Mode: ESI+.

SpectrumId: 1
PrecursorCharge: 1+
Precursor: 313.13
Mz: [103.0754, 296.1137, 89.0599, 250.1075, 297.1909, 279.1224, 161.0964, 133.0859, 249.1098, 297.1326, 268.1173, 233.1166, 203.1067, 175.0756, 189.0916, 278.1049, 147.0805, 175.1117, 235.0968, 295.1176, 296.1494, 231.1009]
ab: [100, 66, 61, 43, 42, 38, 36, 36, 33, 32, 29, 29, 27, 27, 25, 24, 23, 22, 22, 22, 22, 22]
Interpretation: Reads as metal adduct ion. Elutes at 3.6 min.

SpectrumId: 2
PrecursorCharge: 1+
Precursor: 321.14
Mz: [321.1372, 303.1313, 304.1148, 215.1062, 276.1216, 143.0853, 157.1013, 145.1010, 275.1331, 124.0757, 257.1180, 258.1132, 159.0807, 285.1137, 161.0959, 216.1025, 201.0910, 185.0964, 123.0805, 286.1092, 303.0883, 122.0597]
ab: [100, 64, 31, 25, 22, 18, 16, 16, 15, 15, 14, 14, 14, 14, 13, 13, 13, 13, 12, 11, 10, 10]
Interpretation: Low-mass fragments fit 157.1013 C12H13+, 143.0853 C11H11+. Elutes at 3.6 min.

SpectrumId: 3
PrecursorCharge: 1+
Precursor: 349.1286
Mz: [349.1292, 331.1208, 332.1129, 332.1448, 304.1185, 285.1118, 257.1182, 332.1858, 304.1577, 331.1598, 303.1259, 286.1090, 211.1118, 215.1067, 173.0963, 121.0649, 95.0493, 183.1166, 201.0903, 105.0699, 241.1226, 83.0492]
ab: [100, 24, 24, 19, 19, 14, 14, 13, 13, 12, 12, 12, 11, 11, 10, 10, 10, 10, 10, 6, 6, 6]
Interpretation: Low-mass fragments fit 121.0649 C8H9O+, 105.0699 C8H9+, 95.0493 C6H7O+, 83.0492 C5H7O+. Elutes at 3.6 min.

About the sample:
Source given for the study: environmental samples
Mass spectrometer: Q Exactive
Preparation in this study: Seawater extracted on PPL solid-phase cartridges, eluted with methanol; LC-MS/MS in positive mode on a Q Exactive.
Run details: method: positive mode; material: seawater dissolved organic matter; extract: PPL solid-phase extraction
Project: Marine DOM Hawaii K-Bay Survey
Accession: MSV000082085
